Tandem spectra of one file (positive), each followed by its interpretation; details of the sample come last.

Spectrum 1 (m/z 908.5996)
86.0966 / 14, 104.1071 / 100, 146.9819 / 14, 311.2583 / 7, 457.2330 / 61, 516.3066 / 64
Small ions: 104.1071 C5H14NO+, 86.0966 C5H12N+. No formula scored well. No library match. tR 323 s.

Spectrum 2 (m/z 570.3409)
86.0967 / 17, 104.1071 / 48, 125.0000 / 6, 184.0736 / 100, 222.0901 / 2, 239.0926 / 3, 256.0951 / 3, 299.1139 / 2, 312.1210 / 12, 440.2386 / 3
Small ions: 104.1071 C5H14NO+, 86.0967 C5H12N+. Tentative formulas, best first: C26H53NO10P+ 0.37. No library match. tR 323 s.

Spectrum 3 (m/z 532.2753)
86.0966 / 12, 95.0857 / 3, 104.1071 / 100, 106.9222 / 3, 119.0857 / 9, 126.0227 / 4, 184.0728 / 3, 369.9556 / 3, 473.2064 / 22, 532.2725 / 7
Small ions: 119.0857 C9H11+, 104.1071 C5H14NO+, 86.0966 C5H12N+. No formula scored well. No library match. tR 323 s.

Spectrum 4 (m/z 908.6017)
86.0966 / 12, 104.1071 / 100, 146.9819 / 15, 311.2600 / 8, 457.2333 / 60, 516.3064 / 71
Small ions: 104.1071 C5H14NO+, 86.0966 C5H12N+. No formula scored well. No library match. tR 324 s.

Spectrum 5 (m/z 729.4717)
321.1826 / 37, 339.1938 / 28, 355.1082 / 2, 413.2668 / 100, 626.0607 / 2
Tentative formulas, best first: C39H70O10P+ 0.65; C44H66NaO7+ 0.26. If right, neutral C39H69O10P, [M+H]+. If C39H70O10P+: peaks explained: 413.2668 C19H42O7P+, 339.1938 C15H32O6P+, 321.1826 C15H30O5P+. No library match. tR 337 s.

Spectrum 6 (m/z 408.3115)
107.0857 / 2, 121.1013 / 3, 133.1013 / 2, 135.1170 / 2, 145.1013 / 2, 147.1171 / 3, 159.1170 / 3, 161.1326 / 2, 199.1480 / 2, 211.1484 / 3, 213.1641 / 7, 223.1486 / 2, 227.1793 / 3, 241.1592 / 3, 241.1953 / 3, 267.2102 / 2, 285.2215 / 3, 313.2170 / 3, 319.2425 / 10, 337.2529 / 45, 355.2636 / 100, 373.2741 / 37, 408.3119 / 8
Likely 7alpha-hydroxy-3-oxo-5beta-cholan-24-oate, CC(CCC(=O)O)C1CCC2C3C(O)CC4CC(=O)CCC4(C)C3CCC12C or a close isomer (C24H38O4, [M+NH4]+). Likely class: Steroids and steroid derivatives. Confidence 0.83. tR 338 s.
Ranked candidates for C24H38O4 [M+NH4]+: 12alpha-hydroxy-3-oxo-5beta-cholan-24-oate, CC(CCC(=O)O)C1CCC2C3CCC4CC(=O)CCC4(C)C3CC(O)C12C, p=28%; 7alpha-hydroxy-3-oxo-5beta-cholan-24-oate, CC(CCC(=O)O)C1CCC2C3C(O)CC4CC(=O)CCC4(C)C3CCC12C, p=21%; CC(CCC(=O)O)C1CCC2C3CC(=O)C4CC(O)CCC4(C)C3CCC12C, p=3%; not listed, p=48%
Peak formulas, by exact mass: 213.1641: C16H21+ loss of C8H21NO4; 319.2425: C24H31+ loss of H11NO4; 337.2529: C24H33O+ loss of H9NO3; 355.2636: C24H35O2+ loss of 2 H2O + NH3; 373.2741: C24H37O3+ loss of H2O + NH3; 408.3119: C24H42NO4+ precursor

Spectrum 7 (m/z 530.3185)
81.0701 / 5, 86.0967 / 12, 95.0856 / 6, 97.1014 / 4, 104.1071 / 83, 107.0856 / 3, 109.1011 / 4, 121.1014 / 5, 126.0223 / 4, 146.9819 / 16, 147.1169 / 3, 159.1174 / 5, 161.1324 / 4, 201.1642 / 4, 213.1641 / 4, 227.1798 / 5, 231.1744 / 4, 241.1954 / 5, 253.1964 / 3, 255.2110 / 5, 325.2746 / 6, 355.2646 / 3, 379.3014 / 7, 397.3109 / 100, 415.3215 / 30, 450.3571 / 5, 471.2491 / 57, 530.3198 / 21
Small ions: 121.1014 C9H13+, 104.1071 C5H14NO+, 95.0856 C7H11+, 86.0967 C5H12N+, 81.0701 C6H9+. No formula scored well. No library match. tR 341 s.

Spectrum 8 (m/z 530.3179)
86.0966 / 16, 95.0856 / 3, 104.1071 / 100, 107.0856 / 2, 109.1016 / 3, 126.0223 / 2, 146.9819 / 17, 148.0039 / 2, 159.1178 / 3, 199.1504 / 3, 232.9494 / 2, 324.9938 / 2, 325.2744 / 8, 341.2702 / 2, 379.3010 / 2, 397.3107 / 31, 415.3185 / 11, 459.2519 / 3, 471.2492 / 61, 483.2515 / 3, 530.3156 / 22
Small ions: 104.1071 C5H14NO+, 86.0966 C5H12N+. No formula scored well. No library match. tR 346 s.

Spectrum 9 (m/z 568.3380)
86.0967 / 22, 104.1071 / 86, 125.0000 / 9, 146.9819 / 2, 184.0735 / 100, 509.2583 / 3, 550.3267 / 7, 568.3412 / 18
A weak lead: LPC 22:6, C30H50NO7P, [M+H]+. Confidence 0.55. tR 346 s.
Peak formulas, by exact mass: 86.0967: C5H12N+; 104.1071: C5H14NO+; 125.0000: C2H6O4P+; 184.0735: C5H15NO4P+; 568.3412: C30H51NO7P+ precursor

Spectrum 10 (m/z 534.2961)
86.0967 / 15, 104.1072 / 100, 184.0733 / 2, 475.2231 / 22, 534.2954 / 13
Probably LPC 16:0, C24H50NO7P, as [M+K]+. Confidence 0.82. tR 353 s.
Peak formulas, by exact mass: 86.0967: C5H12N+; 104.1072: C5H14NO+; 475.2231: C21H41KO7P+ loss of C3H9N; 534.2954: C24H50KNO7P+ precursor

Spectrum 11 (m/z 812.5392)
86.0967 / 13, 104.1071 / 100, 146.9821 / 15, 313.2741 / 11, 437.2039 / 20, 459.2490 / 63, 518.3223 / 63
Small ions: 104.1071 C5H14NO+, 86.0967 C5H12N+. No formula scored well. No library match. tR 355 s.

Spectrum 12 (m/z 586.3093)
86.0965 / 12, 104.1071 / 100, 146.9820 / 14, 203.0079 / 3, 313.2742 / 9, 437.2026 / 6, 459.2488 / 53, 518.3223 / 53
Small ions: 104.1071 C5H14NO+, 86.0965 C5H12N+. No formula scored well. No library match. tR 358 s.

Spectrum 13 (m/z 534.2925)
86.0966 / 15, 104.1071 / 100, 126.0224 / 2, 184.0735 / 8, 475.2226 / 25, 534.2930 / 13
Small ions: 104.1071 C5H14NO+, 86.0966 C5H12N+. No formula scored well. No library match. tR 359 s.

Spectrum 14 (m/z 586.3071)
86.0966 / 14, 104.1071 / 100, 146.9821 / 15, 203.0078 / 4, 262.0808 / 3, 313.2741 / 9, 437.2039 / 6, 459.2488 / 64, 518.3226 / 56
Small ions: 104.1071 C5H14NO+, 86.0966 C5H12N+. No formula scored well. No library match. tR 362 s.

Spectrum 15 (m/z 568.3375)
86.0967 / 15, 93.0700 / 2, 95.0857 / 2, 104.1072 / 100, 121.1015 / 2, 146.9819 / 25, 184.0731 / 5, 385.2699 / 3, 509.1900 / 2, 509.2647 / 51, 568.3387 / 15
C28H52NNaO7P+; most likely C28H52NO7P as [M+Na]+. No structure assigned. Confidence 0.93. tR 364 s.
Peak formulas, by exact mass: 86.0967: C5H12N+; 104.1072: C5H14NO+; 146.9819: C2H5NaO4P+; 509.2647: C25H43NaO7P+ loss of C3H9N; 568.3387: C28H52NNaO7P+ precursor

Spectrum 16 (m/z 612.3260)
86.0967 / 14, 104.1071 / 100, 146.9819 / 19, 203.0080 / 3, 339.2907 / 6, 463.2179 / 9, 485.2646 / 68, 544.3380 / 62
Small ions: 104.1071 C5H14NO+, 86.0967 C5H12N+. No formula scored well. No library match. tR 365 s.

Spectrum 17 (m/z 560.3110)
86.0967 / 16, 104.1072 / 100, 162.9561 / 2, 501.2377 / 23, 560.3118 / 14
Probably LPC 18:1, C26H52NO7P, as [M+K]+. Confidence 0.89. tR 366 s.
Peak formulas, by exact mass: 86.0967: C5H12N+; 104.1072: C5H14NO+; 501.2377: C23H43KO7P+ loss of C3H9N; 560.3118: C26H52KNO7P+ precursor

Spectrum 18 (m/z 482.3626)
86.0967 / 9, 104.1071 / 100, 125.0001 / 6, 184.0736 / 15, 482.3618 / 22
Probably LPC O-16:0, C24H52NO6P, as [M+H]+. Confidence 0.84. tR 369 s.
Peak formulas, by exact mass: 86.0967: C5H12N+; 104.1071: C5H14NO+; 125.0001: C2H6O4P+; 184.0736: C5H15NO4P+; 482.3618: C24H53NO6P+ precursor

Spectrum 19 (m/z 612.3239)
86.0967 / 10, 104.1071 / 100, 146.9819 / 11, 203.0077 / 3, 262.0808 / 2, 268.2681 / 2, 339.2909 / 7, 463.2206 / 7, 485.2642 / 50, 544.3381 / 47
Small ions: 104.1071 C5H14NO+, 86.0967 C5H12N+. No formula scored well. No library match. tR 372 s.

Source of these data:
Source: Mus musculus
Acquired on: Q Exactive
Material: feces
Title: IHCair BSH mouse fecal QE
